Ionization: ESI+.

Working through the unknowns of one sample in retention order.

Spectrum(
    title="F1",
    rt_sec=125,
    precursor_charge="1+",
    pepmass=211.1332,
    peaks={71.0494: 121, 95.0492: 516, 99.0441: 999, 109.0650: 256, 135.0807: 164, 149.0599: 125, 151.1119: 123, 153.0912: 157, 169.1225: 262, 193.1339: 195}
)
Ion C12H19O3+, likely [M+H]+ of C12H18O3; structure open. Estimated probability 0.89.
Fragment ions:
- 71.0494: C4H7O+
- 95.0492: C6H7O+
- 99.0441: C5H7O2+
- 109.0650: C7H9O+
- 135.0807: C9H11O+ loss of C3H8O2
- 149.0599: C9H9O2+ loss of C3H10O
- 151.1119: C10H15O+ loss of C2H4O2
- 153.0912: C9H13O2+ loss of C3H6O
- 169.1225: C10H17O2+ loss of C2H2O

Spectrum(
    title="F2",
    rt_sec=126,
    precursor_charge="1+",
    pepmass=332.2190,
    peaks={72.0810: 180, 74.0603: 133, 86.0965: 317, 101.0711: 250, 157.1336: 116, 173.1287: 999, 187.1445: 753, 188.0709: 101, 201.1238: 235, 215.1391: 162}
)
Ion C15H30N3O5+, likely [M+H]+ of C15H29N3O5; structure open. Estimated probability 0.98.
Chance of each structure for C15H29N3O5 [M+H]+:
- Thr-Val-Ile, CCC(C)C(NC(=O)C(NC(=O)C(N)C(C)O)C(C)C)C(=O)O, p=30%
- Thr-Val-Leu, CC(C)CC(NC(=O)C(NC(=O)C(N)C(C)O)C(C)C)C(=O)O, p=11%
- other, p=59%
Fragment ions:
- 72.0810: C4H10N+
- 74.0603: C3H8NO+
- 86.0965: C5H12N+
- 101.0711: C4H9N2O+
- 157.1336: C8H17N2O+
- 173.1287: C8H17N2O2+
- 187.1445: C9H19N2O2+
- 201.1238: C9H17N2O3+
- 215.1391: C10H19N2O3+

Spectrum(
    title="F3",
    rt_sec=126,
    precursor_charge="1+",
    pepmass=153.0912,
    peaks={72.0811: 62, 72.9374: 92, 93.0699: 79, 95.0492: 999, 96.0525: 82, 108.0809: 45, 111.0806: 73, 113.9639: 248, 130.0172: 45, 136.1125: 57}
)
Ion C9H13O2+, likely [M+H]+ of C9H12O2; structure open. Estimated probability 0.90.
Fragment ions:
- 93.0699: C7H9+ loss of C2H4O2
- 95.0492: C6H7O+ loss of C3H6O
- 111.0806: C7H11O+ loss of C2H2O

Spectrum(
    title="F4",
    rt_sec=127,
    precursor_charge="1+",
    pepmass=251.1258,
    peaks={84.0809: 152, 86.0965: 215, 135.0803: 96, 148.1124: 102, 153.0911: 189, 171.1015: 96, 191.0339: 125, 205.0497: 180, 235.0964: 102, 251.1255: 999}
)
Small ions: 148.1124 C10H14N+, 86.0965 C5H12N+, 84.0809 C5H10N+.

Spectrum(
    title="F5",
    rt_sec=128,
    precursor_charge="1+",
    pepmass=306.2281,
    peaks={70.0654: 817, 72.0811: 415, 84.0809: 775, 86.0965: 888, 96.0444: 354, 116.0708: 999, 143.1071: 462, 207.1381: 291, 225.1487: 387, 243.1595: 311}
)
Tentative composition C15H32NO5+. A better scan would help confirm this. Estimated probability 0.75.
Fragment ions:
- 70.0654: C4H8N+
- 72.0811: C4H10N+
- 84.0809: C5H10N+
- 86.0965: C5H12N+
- 96.0444: C5H6NO+
- 116.0708: C5H10NO2+
- 143.1071: C8H15O2+
- 207.1381: C13H19O2+ loss of C2H13NO3
- 225.1487: C13H21O3+ loss of C2H11NO2
- 243.1595: C13H23O4+ loss of C2H9NO

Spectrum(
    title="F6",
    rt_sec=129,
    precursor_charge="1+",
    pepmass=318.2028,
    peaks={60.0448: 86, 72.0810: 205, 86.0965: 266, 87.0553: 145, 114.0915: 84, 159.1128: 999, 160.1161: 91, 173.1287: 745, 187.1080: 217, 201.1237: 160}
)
[M+H]+ of C14H27N3O5; a weak lead is Ser-Val-Leu, CC(C)CC(NC(=O)C(NC(=O)C(N)CO)C(C)C)C(=O)O or something close to it. Class: Carboxylic acids and derivatives. Estimated probability 0.52.
Chance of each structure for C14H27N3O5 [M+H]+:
- Ser-Val-Ile, CCC(C)C(NC(=O)C(NC(=O)C(N)CO)C(C)C)C(=O)O, p=20%
- Ser-Val-Leu, CC(C)CC(NC(=O)C(NC(=O)C(N)CO)C(C)C)C(=O)O, p=15%
- Ser-Leu-Val, CC(C)CC(NC(=O)C(N)CO)C(=O)NC(C(=O)O)C(C)C, p=7%
- other, p=58%
Fragment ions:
- 60.0448: C2H6NO+
- 72.0810: C4H10N+
- 86.0965: C5H12N+
- 87.0553: C3H7N2O+
- 114.0915: C6H12NO+
- 159.1128: C7H15N2O2+
- 173.1287: C8H17N2O2+
- 187.1080: C8H15N2O3+
- 201.1237: C9H17N2O3+

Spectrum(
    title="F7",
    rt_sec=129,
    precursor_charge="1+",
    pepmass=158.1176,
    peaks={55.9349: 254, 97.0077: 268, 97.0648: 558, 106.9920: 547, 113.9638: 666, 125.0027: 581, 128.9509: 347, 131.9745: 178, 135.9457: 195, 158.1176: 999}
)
Ion C8H16NO2+, likely [M+H]+ of C8H15NO2; structure open. Much of the strong signal is not assigned to this ion.

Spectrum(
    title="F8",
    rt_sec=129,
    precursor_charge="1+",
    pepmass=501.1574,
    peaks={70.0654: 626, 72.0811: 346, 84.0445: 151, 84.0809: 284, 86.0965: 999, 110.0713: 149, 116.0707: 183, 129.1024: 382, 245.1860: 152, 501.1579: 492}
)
Small ions: 129.1024 C6H13N2O+, 116.0707 C5H10NO2+, 110.0713 C5H8N3+, 86.0965 C5H12N+, 84.0809 C5H10N+, 84.0445 C4H6NO+, 72.0811 C4H10N+, 70.0654 C4H8N+.
